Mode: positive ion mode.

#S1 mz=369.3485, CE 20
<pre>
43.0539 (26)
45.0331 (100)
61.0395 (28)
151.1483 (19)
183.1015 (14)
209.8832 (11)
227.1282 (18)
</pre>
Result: Fragments with one fitting formula: 45.0331 C2H5O+, 43.0539 C3H7+. No formula scored well. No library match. Observed at 29.4 min.

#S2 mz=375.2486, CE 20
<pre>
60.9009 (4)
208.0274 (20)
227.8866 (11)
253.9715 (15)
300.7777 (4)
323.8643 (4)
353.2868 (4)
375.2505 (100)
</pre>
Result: Tentative composition C21H36NaO4+. Another ion of the same compound would help confirm this. Observed at 29.4 min.

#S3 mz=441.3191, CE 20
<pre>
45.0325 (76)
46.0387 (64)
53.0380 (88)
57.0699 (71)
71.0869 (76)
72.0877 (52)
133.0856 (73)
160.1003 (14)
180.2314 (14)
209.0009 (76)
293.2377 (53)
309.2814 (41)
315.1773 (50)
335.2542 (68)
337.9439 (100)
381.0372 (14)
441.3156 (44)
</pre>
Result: Fragments with one fitting formula: 133.0856 C6H13O3+, 57.0699 C4H9+, 53.0380 C4H5+. Commonly read as 133.0856 (polyethylene glycol unit), though other structures fit. No formula scored well. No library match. Observed at 29.4 min.

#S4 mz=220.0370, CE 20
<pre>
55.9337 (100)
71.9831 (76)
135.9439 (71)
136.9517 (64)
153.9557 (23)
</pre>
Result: Likely inorganic or metal-containing ion. (p = 0.65). Observed at 29.4 min.

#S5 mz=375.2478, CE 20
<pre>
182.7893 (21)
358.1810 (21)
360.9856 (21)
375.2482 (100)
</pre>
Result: Tentative composition C21H36NaO4+. Another ion of the same compound would help confirm this. Observed at 29.4 min.

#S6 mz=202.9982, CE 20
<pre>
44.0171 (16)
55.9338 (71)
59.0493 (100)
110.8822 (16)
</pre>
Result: Likely inorganic or metal-containing ion. This scan alone may not settle the call. (p = 0.78). Observed at 29.4 min.

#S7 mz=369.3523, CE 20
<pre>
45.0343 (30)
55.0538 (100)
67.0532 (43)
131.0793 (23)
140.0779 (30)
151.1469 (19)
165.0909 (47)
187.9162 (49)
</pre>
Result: Fragments with one fitting formula: 165.0909 C10H13O2+, 151.1469 C11H19+, 55.0538 C4H7+. No formula scored well. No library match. Observed at 29.4 min.

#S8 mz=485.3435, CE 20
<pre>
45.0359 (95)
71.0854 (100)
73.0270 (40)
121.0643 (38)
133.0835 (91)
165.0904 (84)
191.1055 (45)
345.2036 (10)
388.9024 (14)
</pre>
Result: Fragments with one fitting formula: 121.0643 C8H9O+, 71.0854 C5H11+. No formula scored well. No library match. Observed at 29.4 min.

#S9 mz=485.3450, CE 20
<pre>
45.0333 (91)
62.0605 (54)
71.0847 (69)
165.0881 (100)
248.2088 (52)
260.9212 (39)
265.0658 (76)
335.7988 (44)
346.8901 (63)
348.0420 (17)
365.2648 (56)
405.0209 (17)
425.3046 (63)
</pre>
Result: Fragments with one fitting formula: 71.0847 C5H11+, 45.0333 C2H5O+. No formula scored well. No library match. Observed at 29.5 min.

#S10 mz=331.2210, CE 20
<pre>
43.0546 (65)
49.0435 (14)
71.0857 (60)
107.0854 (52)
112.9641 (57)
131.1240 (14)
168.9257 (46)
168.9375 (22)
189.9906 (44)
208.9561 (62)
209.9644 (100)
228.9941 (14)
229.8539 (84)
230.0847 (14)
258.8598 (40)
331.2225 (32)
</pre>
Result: Fragments with one fitting formula: 107.0854 C8H11+, 71.0857 C5H11+, 43.0546 C3H7+. No formula scored well. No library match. Observed at 29.5 min.

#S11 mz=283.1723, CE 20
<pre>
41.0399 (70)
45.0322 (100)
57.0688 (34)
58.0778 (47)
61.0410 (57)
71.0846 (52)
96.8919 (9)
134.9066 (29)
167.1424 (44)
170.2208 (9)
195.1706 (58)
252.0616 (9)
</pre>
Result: Fragments with one fitting formula: 167.1424 C11H19O+, 71.0846 C5H11+. No formula scored well. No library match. Observed at 29.5 min.

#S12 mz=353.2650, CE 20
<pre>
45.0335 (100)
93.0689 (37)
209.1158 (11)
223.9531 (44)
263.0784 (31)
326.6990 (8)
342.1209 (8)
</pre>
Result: Fragments with one fitting formula: 93.0689 C7H9+, 45.0335 C2H5O+. No formula scored well. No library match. Observed at 29.5 min.

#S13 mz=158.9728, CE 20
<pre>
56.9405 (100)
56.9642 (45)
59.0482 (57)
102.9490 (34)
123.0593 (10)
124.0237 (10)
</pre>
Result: Likely inorganic or metal-containing ion. This scan alone may not settle the call. (p = 0.77). Observed at 29.5 min.

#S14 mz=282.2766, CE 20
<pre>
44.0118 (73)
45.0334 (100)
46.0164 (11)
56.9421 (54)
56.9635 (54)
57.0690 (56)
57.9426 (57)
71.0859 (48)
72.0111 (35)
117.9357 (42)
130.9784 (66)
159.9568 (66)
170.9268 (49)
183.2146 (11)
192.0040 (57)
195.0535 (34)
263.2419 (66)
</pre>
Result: Composition C18H36NO+; not identified further. This scan alone may not settle the call. Some main peaks are unassigned, so the spectrum may be mixed. Observed at 29.5 min.

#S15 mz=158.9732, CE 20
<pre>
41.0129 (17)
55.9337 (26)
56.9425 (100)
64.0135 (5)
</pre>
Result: Likely inorganic or metal-containing ion. (p = 0.65). Observed at 29.5 min.

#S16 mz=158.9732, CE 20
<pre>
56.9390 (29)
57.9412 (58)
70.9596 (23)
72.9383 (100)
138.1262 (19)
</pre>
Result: Likely inorganic or metal-containing ion. (p = 0.65). Observed at 29.5 min.

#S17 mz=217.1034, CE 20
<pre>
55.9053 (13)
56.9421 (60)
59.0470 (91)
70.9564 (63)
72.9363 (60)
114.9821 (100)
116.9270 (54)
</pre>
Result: Likely inorganic or metal-containing ion. This scan alone may not settle the call. (p = 0.78). Observed at 29.5 min.

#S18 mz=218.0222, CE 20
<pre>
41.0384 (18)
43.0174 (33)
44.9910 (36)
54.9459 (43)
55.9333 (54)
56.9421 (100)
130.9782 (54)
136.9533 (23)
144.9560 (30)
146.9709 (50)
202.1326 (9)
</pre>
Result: Likely inorganic or metal-containing ion. (p = 0.65). Observed at 29.5 min.

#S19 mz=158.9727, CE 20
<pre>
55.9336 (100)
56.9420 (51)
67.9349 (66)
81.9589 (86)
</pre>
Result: Likely inorganic or metal-containing ion. (p = 0.65). Observed at 29.5 min.

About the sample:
Organism or sample type: Homo sapiens
Instrument: Bruker TIMS tof MS
Material: urine
Extract: FASP residue (concentrate)
Run details: chromatography: Reversed phase; Bruker Intensity Solo 1.8 C18-2 (2.1 × 100 mm 1.8 μm 90 Å)
Title: Evaluation of FASP protocol for a mass spectrometry based multiomics analysis of urine sample
